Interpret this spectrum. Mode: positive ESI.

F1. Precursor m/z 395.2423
135.117 999 C10H15+
93.070 506 C7H9+
71.086 431 C5H11+
107.086 404 C8H11+
79.054 373 C6H7+
99.080 370 C6H11O+
67.055 298 C5H7+
81.070 234 C6H9+
111.044 230 C6H7O2+
151.075 214 C9H11O2+
395.243 183 precursor
95.085 170 C7H11+
187.112 168 C13H15O+
163.112 156 C11H15O+
145.101 151 C11H13+
107.049 130 C7H7O+
83.049 127 C5H7O+
195.065 124 C10H11O4+
215.107 119 C14H15O2+
131.086 113 C10H11+
105.070 111 C8H9+
69.070 109 C5H9+
109.101 105 C8H13+
91.054 105 C7H7+
121.065 98 C8H9O+
119.086 96 C9H11+
153.127 92 C10H17O+
123.080 91 C8H11O+
Annotation?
Tentative composition C22H35O6+. This scan alone may not settle the call. Confidence 0.83. tR 5.0 min.

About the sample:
Source given for the study: environmental samples
MS platform: Q Exactive
Method: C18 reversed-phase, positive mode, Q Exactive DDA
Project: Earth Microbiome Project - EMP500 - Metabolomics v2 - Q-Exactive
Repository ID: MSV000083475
